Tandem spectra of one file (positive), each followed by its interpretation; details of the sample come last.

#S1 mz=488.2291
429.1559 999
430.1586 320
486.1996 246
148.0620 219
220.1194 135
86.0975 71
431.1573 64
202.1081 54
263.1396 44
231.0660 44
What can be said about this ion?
Neutral losses: C3H9N to 429.1559. Low-mass fragments fit 148.0620 C6H6N5+. No confident formula. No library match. It comes off at 3.7 min.

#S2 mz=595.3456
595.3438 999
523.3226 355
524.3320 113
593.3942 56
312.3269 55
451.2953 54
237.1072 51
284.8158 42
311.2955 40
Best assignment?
Likely formula C30H52O10 ([M+Na]+, ion C30H52NaO10+). It comes off at 10.0 min.

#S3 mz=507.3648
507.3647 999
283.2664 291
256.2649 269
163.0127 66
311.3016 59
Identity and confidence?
Ion formula probably C28H52NaO6+. This scan alone may not settle the call. It comes off at 9.7 min.

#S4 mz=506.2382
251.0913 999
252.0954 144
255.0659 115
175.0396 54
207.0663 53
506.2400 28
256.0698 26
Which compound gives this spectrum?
Ion formula probably C26H36NO9+. (p = 0.53). It comes off at 4.0 min.
Peak formulas, by exact mass: m/z 506.2400 precursor; m/z 255.0659 C15H11O4+; m/z 251.0913 C13H15O5+; m/z 207.0663 C11H11O4+; m/z 175.0396 C10H7O3+

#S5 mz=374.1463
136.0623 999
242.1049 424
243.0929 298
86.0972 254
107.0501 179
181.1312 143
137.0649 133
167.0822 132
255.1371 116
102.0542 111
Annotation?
Tentatively N6-(4-Hydroxybenzyl)-adenosine, OCC1OC(n2cnc3c(NCc4ccc(O)cc4)ncnc32)C(O)C1O or a related isomer (C17H19N5O5, [M+H]+). (p = 0.64). It comes off at 3.6 min.
Peak formulas, by exact mass: m/z 255.1371 C15H17N3O+•; m/z 167.0822 C8H11N2O2+; m/z 136.0623 C5H6N5+; m/z 107.0501 C7H7O+; m/z 86.0972 C5H12N+
Ranked candidates for C17H19N5O5 [M+H]+: 0.45 N6-(4-Hydroxybenzyl)-adenosine, OCC1OC(n2cnc3c(NCc4ccc(O)cc4)ncnc32)C(O)C1O; 0.17 OCC1OC(n2cnc3c(NCc4ccccc4O)ncnc32)C(O)C1O; 0.38 something else

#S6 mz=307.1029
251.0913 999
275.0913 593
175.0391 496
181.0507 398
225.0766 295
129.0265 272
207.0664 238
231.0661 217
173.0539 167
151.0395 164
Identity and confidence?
No confident formula. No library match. It comes off at 3.7 min.

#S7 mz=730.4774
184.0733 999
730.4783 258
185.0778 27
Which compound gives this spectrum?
Formula candidates: C42H65N3NaO6+ (100% of fragment height). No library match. It comes off at 9.5 min.

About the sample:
Source given for the study: food metagenome
Acquired on: maXis
Study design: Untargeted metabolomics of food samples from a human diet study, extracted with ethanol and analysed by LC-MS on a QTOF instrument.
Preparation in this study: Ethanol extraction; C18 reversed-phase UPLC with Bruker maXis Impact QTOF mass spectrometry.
Extract: ethanol
Method: C18 RP-UPLC, Bruker maXis Impact QTOF
Material: food
Dataset: ONR - Human Diet - QTOF
Keywords: food
